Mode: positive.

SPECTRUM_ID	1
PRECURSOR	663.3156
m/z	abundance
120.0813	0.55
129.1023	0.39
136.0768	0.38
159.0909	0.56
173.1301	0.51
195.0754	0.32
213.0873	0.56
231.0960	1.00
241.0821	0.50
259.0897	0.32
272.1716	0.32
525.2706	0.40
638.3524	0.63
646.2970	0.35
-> No annotation. tR 3.2 min.

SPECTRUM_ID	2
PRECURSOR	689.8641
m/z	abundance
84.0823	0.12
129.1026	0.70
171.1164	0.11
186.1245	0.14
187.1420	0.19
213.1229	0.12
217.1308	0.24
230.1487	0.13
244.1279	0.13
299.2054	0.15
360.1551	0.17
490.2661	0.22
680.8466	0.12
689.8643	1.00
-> By mass alone: 84.0823 C5H10N+. Commonly read as 84.0823 (lysine or pipecolate immonium), though other structures fit. tR 3.2 min.

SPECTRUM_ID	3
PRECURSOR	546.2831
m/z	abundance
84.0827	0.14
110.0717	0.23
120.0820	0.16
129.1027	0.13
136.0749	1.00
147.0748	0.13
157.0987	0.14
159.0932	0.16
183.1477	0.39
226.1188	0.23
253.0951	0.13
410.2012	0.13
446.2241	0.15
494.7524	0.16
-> No confident match or formula. tR 3.2 min.

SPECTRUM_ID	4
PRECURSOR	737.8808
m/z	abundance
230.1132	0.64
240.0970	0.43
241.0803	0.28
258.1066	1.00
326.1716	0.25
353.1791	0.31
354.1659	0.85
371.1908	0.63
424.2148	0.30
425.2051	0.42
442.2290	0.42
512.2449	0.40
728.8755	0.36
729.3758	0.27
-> Unassigned. tR 3.2 min.

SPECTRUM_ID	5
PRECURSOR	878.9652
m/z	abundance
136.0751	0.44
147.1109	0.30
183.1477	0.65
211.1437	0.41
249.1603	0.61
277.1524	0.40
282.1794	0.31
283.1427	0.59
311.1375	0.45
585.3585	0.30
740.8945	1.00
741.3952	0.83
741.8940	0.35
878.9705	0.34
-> By mass alone: 147.1109 C6H15N2O2+. tR 3.5 min.

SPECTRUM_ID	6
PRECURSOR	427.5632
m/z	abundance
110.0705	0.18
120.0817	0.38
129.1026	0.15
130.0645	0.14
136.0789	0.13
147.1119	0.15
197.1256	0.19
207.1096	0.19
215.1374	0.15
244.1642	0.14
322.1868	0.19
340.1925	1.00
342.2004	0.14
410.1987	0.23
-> No annotation. tR 3.5 min.

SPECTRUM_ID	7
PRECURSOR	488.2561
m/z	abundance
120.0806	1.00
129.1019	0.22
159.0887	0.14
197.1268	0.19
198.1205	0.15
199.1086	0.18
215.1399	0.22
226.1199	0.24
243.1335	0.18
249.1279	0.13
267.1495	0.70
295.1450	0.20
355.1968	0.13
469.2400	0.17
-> Unknown. tR 3.7 min.

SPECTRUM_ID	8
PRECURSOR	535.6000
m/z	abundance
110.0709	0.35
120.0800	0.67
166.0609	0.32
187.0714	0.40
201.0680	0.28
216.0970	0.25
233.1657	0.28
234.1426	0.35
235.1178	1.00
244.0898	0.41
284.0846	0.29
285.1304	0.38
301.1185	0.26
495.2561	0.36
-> Unknown. tR 3.7 min.

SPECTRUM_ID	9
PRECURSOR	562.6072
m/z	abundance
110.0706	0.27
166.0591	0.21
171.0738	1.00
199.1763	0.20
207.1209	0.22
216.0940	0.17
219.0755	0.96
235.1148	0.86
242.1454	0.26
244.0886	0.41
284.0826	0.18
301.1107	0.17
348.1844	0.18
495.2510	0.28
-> No annotation. tR 3.7 min.

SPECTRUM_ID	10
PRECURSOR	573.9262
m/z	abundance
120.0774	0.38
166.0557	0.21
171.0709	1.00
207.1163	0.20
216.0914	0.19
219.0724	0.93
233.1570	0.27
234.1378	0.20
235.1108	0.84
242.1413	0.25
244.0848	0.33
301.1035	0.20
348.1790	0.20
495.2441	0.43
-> Not annotated. tR 3.8 min.

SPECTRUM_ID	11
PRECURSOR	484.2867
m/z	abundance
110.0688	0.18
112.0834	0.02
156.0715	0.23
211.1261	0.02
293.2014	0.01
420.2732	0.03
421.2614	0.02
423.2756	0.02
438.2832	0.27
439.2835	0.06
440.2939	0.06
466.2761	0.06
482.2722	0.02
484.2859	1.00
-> Mass differences fit H2O to 466.2761, CH2O2 to 438.2832, CH2O2 + H2O to 420.2732. tR 3.8 min.

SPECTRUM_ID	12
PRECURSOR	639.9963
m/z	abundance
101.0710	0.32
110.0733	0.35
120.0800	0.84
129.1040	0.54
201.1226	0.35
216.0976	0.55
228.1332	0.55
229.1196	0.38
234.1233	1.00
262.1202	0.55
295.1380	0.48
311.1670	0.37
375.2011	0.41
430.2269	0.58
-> By mass alone: 101.0710 C4H9N2O+. tR 3.9 min.

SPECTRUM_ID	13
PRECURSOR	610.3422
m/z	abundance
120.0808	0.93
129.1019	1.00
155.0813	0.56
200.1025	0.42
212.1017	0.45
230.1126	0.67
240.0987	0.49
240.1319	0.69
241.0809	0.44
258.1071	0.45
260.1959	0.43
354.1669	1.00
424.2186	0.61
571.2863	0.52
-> Unknown. tR 3.9 min.

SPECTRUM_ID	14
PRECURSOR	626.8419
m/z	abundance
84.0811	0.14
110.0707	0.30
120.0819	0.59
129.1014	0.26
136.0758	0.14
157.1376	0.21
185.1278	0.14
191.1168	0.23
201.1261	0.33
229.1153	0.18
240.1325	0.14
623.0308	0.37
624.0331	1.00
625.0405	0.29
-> By mass alone: 84.0811 C5H10N+. tR 4.0 min.

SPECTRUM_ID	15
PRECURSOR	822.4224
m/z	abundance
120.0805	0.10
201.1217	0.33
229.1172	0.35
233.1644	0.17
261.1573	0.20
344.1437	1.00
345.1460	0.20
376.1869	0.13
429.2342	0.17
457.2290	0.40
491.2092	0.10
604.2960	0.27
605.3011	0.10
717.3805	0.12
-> C38H60N7O13+; most likely C38H59N7O13 as [M+H]+. No structure assigned. tR 4.1 min.
Fragment ions: 120.0805 C8H10N+ | 201.1217 C9H17N2O3+ | 233.1644 C14H21N2O+ | 717.3805 C35H53N6O10+

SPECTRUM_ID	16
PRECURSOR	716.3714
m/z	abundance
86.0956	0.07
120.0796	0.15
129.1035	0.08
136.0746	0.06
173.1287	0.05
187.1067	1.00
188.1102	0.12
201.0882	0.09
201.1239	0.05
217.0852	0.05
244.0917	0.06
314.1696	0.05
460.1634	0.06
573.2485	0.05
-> By mass alone: 129.1035 C6H13N2O+, 86.0956 C5H12N+. tR 4.1 min.

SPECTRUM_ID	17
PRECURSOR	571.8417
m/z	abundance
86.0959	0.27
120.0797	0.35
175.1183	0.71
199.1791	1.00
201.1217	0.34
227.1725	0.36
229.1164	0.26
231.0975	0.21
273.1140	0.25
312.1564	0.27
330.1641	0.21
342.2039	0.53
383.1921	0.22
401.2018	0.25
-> By mass alone: 86.0959 C5H12N+. Commonly read as 86.0959 (leucine or isoleucine immonium), though other structures fit. tR 4.2 min.

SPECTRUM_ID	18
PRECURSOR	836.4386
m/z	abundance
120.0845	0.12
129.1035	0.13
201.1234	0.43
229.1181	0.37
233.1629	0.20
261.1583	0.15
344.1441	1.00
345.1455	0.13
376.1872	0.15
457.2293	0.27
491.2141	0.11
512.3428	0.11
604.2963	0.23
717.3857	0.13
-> Mass differences fit C12H20O10 to 512.3428. By mass alone: 129.1035 C6H13N2O+. tR 4.3 min.

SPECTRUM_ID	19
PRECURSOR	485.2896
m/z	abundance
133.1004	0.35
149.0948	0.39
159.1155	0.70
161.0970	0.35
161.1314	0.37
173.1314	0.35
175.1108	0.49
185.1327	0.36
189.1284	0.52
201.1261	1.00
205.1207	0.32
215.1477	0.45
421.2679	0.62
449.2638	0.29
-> Tentative formulas, best first: C29H41O6+ (95% of fragment height). tR 4.8 min.

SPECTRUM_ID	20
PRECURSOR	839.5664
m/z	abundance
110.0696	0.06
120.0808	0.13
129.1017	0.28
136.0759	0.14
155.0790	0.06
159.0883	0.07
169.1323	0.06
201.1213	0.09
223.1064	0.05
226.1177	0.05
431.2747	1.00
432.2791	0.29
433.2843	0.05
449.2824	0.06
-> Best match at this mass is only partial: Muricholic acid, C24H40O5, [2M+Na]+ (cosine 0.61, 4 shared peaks). tR 4.9 min.

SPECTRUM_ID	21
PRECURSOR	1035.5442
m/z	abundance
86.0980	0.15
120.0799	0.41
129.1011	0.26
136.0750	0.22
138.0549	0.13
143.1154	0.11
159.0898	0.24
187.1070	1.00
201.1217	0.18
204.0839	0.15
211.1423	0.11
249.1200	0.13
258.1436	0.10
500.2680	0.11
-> By mass alone: 86.0980 C5H12N+. tR 5.8 min.

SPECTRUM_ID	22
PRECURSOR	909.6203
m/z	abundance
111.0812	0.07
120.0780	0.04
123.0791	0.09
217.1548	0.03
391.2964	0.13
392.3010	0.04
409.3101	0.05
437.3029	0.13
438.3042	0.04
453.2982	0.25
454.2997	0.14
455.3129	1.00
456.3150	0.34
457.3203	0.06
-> Tentative composition C52H82N6NaO6+. Another ion of the same compound would help confirm this. tR 6.3 min.
Fragment ions: 111.0812 C7H11O+

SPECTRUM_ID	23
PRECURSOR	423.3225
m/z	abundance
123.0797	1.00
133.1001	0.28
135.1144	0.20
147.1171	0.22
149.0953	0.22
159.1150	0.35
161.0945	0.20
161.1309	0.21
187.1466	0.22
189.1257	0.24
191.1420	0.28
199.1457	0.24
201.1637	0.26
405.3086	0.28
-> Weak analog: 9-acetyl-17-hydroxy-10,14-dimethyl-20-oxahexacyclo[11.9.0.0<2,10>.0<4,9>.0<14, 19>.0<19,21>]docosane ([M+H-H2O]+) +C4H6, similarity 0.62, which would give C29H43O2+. Tentative formulas, best first: C24H43N2O4+ (91% of fragment height). tR 6.6 min.

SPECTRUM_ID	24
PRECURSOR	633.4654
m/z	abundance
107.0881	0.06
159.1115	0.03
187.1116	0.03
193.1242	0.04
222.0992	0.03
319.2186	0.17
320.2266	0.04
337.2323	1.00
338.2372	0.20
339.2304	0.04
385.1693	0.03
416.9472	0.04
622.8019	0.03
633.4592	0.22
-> Tentative composition C36H66NaO7+. tR 7.7 min.
Candidates for C36H66O7 [M+Na]+, with the chance of each: 0.06 CCCCCC=CCC(O)C(O)CCCCCCCC(=O)OC(CCCCCCCC(=O)O)C(O)CC=CCCCCC (in silico) | 0.03 CCCCCC=CCC(O)C(O)CCCCCCCC(=O)OC(CC=CCCCCC)C(O)CCCCCCCC(=O)O (in silico) | 0.03 CCCCCCC(O)CC=CCCCCCCC(O)C(=O)OC(CCCCCCC=CCC(O)CCCCCC)C(=O)O (in silico) | 0.88 not listed

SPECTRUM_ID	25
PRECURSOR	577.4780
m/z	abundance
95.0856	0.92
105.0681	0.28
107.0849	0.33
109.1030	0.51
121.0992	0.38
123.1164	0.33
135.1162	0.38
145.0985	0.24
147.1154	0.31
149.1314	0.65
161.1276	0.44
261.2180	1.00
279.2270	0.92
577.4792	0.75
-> Tentative formulas, best first: C31H65N2O7+ (86% of fragment height). tR 8.6 min.

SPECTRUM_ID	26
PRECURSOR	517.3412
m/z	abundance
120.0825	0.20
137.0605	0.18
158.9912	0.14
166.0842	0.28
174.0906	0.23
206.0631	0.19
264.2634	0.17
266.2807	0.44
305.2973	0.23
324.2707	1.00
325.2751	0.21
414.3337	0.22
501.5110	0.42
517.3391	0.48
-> C30H49N2O3S+; most likely C30H48N2O3S as [M+H]+. No structure assigned. This scan alone may not settle the call. tR 8.8 min.
Candidates for C30H48N2O3S [M+H]+, with the chance of each: 0.13 CCCCCC=CCC=CCCCCCCCCNC(CS)C(=O)NC(Cc1ccccc1)C(=O)O (in silico) | 0.04 O=C(O)C(Cc1ccccc1)NC(=O)C1CSC2(CCCCCCCCCCCCCCCCC2)N1 (in silico) | 0.83 not listed
Fragment ions: 120.0825 C5H14NS+ | 137.0605 C8H9O2+ | 166.0842 C9H12NO2+ | 174.0906 C11H12NO+ | 206.0631 C11H12NOS+ | 266.2807 C18H36N+ | 305.2973 C20H37N2+ | 414.3337 C27H44NO2+ | 517.3391 C30H49N2O3S+ precursor

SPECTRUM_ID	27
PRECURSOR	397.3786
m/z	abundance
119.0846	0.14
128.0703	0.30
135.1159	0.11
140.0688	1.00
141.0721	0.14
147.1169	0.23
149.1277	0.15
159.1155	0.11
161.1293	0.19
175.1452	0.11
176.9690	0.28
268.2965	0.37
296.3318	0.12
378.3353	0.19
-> Tentative formulas, best first: C24H49N2O2+ (77% of fragment height). tR 9.0 min.

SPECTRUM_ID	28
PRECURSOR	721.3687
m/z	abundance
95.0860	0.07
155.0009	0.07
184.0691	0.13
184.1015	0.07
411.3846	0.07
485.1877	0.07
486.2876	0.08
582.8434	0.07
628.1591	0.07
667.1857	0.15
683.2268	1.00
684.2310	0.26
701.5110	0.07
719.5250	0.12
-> By mass alone: 95.0860 C7H11+. tR 9.1 min.

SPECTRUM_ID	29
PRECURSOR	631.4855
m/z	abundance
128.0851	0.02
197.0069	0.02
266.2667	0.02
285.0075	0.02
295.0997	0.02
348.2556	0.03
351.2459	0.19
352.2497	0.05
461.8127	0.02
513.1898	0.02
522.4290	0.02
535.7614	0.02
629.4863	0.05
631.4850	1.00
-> Tentative composition C37H68NaO6+. This scan alone may not settle the call. tR 9.3 min.

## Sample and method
Sample origin: Mus musculus
Acquired on: impact
Sample metadata: material: caecum tissue; extract: methanol-water (1:1); method: C18 RP-UHPLC, Bruker Maxis Impact, positive ESI; health: healthy
Study: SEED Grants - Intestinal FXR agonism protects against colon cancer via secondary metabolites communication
